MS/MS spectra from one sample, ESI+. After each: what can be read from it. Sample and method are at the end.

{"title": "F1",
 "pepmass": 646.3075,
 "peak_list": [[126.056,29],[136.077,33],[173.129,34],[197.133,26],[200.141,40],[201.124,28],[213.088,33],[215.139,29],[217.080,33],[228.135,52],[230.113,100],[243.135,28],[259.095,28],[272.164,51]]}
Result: Low-mass fragments fit 136.077 C8H10NO+, 126.056 C6H8NO2+. Possible markers: 136.077 (tyrosine immonium). Eluted at 1.9 min.

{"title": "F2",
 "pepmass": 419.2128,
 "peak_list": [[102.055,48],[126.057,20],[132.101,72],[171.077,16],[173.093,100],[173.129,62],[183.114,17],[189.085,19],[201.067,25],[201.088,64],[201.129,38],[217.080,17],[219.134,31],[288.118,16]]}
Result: Low-mass fragments fit 102.055 C4H8NO2+. Eluted at 1.5 min.

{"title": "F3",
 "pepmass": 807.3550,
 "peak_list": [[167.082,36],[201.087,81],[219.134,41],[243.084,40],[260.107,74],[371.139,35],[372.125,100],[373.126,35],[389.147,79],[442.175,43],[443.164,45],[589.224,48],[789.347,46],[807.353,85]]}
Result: Losses from the precursor: H2O to 789.347. Eluted at 1.9 min.

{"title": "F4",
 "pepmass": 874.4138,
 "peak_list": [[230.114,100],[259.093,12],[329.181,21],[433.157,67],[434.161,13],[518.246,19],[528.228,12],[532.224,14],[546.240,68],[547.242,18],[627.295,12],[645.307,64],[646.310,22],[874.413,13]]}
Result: Tentative composition C36H60N9O16+. Confidence 0.77. Eluted at 1.8 min.

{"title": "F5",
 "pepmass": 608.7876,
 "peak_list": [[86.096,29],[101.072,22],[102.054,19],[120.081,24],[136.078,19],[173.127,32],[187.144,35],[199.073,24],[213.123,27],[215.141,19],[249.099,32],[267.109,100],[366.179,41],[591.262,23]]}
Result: Low-mass fragments fit 120.081 C8H10N+, 102.054 C4H8NO2+, 101.072 C4H9N2O+, 86.096 C5H12N+. Possible markers: 120.081 (phenylalanine immonium), 86.096 (leucine or isoleucine immonium). Eluted at 2.0 min.

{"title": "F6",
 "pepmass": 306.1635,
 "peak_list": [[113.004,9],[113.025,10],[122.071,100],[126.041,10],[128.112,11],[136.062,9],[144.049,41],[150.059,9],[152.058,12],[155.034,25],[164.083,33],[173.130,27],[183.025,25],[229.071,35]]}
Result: No annotation. Eluted at 0.7 min.

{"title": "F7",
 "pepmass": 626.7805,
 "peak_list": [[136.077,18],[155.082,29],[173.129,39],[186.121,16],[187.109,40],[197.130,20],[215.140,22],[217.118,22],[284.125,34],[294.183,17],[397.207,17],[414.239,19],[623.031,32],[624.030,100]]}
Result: Low-mass fragments fit 136.077 C8H10NO+. Possible markers: 136.077 (tyrosine immonium). Eluted at 1.8 min.

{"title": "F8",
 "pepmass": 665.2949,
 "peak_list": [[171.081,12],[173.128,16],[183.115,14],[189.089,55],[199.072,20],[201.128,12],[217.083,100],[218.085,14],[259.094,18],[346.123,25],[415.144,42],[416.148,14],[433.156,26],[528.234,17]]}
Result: Ion C26H45N6O14+, likely [M+H]+ of C26H44N6O14; structure open. Class: Polypeptides. Confidence 0.90. Eluted at 1.5 min.
Peaks: 171.081: C12H11O+ | 173.128: C8H17N2O2+ | 189.089: C8H9N6+ | 201.128: C14H17O+

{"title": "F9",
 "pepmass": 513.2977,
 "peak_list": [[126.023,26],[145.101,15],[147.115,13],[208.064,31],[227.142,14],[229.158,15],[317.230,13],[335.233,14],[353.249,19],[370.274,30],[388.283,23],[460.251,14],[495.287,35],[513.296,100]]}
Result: Losses from the precursor: H2O to 495.287. Low-mass fragments fit 145.101 C11H13+. Eluted at 2.0 min.

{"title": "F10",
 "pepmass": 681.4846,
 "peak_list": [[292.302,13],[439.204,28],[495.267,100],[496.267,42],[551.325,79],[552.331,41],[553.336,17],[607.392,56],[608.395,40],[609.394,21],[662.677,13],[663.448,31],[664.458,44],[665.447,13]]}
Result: Tentative composition C42H67NO4P+. Class: Organic phosphoric acids and derivatives. The selected precursor is its M+1 isotope peak. Confidence 0.84. Eluted at 7.4 min.

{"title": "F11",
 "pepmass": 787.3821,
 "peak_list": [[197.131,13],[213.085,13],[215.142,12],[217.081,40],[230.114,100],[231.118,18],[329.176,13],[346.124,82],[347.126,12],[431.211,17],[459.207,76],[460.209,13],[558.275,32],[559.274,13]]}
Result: Tentative composition C33H55N8O14+. Confidence 0.76. Eluted at 1.8 min.
Peaks: 217.081: C8H13N2O5+

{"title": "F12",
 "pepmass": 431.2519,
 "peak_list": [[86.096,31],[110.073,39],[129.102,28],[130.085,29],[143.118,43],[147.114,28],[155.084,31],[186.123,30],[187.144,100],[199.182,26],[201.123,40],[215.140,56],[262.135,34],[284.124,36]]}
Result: Low-mass fragments fit 86.096 C5H12N+. Possible markers: 86.096 (leucine or isoleucine immonium). Eluted at 1.9 min.

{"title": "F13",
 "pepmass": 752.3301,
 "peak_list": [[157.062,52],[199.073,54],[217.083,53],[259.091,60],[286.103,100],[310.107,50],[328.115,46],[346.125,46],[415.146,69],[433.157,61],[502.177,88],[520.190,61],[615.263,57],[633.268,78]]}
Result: Tentative composition C29H50N7O16+. Confidence 0.68. Eluted at 1.6 min.
Peaks: 157.062: C6H9N2O3+ | 199.073: C9H7N6+

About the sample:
Organism: Mus musculus
Instrument: impact
Run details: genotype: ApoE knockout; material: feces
Dataset: ApoE-Knockout Mice Hypoxia Antibiotics
